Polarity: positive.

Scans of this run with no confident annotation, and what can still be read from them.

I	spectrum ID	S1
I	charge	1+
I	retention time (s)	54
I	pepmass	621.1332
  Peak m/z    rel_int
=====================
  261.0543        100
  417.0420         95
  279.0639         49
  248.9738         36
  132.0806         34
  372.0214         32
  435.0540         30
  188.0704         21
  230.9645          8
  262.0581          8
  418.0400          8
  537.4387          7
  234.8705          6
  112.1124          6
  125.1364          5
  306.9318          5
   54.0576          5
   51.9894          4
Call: By mass alone: 132.0806 C9H10N+, 112.1124 C7H14N+. No formula scored well. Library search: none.

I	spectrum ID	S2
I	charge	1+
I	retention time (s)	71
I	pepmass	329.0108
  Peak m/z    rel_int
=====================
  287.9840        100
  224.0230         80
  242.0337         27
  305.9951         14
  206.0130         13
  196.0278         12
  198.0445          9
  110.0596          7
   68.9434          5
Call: Tentative formulas, best first: C8H13N2O8S2+ (score 0.15, explains 71%). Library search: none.

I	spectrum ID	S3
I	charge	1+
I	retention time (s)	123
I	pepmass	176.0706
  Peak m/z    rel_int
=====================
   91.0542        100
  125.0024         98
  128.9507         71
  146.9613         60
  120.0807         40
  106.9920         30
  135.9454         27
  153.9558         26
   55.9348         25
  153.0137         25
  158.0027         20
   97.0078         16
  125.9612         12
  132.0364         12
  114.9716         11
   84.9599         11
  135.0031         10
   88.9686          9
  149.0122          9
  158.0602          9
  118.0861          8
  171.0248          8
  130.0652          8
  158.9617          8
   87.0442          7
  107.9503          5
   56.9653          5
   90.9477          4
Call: Tentative composition C10H10NO2+. This ion alone may not settle the call. Some main peaks are unassigned, so the spectrum may be mixed.

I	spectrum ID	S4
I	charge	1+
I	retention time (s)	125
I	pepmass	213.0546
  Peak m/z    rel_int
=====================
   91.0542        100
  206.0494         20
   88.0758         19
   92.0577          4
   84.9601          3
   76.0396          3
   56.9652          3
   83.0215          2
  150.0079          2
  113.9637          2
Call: By mass alone: 91.0542 C7H7+, 88.0758 C4H10NO+. Commonly read as 91.0542 (benzyl or tropylium), though other structures fit. No formula scored well. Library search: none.

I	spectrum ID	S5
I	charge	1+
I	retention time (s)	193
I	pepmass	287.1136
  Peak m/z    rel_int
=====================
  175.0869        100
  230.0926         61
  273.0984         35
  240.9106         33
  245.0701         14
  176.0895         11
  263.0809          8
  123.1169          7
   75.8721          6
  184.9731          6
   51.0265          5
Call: C14H15N4O3+; most likely C14H14N4O3 as [M+H]+. No structure assigned. Likely class: Pteridines and derivatives. Confidence 0.88.
Fragment ions: m/z 175.0869 C10H11N2O+; m/z 230.0926 C12H12N3O2+ (C2H3NO lost); m/z 273.0984 C13H13N4O3+ (CH2 lost)
Candidates for C14H14N4O3 [M+H]+, with the chance of each: 10-(methoxymethyl)-7,8-dimethylbenzo[g]pteridine-2,4-dione, COCn1c2nc(=O)[nH]c(=O)c-2nc2cc(C)c(C)cc21 0.31; 10-(2-hydroxyethyl)-7,8-dimethylbenzo[g]pteridine-2,4-dione, Cc1cc2nc3c(=O)[nH]c(=O)nc-3n(CCO)c2cc1C 0.08; COCn1c(=O)nc(O)c2nc3cc(C)c(C)cc3nc21 (in silico) 0.04; Cc1cc2c(cc1C)[n+]([O-])c1c(=O)n(C)c(=O)nc-1n2C 0.03; not listed 0.54

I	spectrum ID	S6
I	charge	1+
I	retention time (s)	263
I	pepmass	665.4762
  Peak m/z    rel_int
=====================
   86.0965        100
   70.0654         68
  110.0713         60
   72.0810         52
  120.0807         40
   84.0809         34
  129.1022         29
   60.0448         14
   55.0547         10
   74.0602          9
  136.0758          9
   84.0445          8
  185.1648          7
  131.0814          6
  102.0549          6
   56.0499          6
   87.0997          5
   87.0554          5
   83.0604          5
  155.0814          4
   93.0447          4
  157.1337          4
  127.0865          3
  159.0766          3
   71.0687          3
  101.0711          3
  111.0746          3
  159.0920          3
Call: By mass alone: 136.0758 C8H10NO+, 131.0814 C5H11N2O2+, 129.1022 C6H13N2O+, 120.0807 C8H10N+, 110.0713 C5H8N3+, 102.0549 C4H8NO2+, 86.0965 C5H12N+, 84.0809 C5H10N+, 84.0445 C4H6NO+, 74.0602 C3H8NO+, 72.0810 C4H10N+, 70.0654 C4H8N+, 60.0448 C2H6NO+, 56.0499 C3H6N+, 55.0547 C4H7+. Commonly read as 120.0807 (phenylalanine immonium), 110.0713 (histidine immonium), 86.0965 (leucine or isoleucine immonium), though other structures fit. No formula scored well. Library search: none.

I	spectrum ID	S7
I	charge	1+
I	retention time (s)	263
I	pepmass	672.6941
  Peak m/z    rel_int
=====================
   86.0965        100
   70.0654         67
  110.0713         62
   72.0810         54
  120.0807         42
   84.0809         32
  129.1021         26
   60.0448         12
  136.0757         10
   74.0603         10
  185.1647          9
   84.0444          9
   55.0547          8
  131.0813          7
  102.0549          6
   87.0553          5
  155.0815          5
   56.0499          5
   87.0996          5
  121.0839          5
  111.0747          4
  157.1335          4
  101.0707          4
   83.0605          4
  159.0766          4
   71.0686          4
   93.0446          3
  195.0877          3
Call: By mass alone: 155.0815 C7H11N2O2+, 136.0757 C8H10NO+, 131.0813 C5H11N2O2+, 129.1021 C6H13N2O+, 120.0807 C8H10N+, 110.0713 C5H8N3+, 102.0549 C4H8NO2+, 87.0553 C3H7N2O+, 86.0965 C5H12N+, 84.0809 C5H10N+, 84.0444 C4H6NO+, 74.0603 C3H8NO+, 72.0810 C4H10N+, 70.0654 C4H8N+, 60.0448 C2H6NO+, 56.0499 C3H6N+, 55.0547 C4H7+. Commonly read as 120.0807 (phenylalanine immonium), 110.0713 (histidine immonium), 86.0965 (leucine or isoleucine immonium), though other structures fit. No formula scored well. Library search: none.

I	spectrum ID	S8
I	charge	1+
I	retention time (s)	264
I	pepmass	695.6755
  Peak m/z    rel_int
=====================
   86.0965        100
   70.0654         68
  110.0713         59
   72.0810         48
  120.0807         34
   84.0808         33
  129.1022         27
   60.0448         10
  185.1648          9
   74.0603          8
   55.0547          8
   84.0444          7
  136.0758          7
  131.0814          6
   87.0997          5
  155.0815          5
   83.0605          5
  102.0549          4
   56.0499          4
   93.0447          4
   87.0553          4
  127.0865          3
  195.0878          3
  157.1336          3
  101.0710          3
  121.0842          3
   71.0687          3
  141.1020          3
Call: By mass alone: 155.0815 C7H11N2O2+, 136.0758 C8H10NO+, 131.0814 C5H11N2O2+, 129.1022 C6H13N2O+, 120.0807 C8H10N+, 110.0713 C5H8N3+, 86.0965 C5H12N+, 84.0808 C5H10N+, 84.0444 C4H6NO+, 74.0603 C3H8NO+, 72.0810 C4H10N+, 70.0654 C4H8N+, 60.0448 C2H6NO+, 55.0547 C4H7+. Commonly read as 120.0807 (phenylalanine immonium), 110.0713 (histidine immonium), 86.0965 (leucine or isoleucine immonium), though other structures fit. No formula scored well. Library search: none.
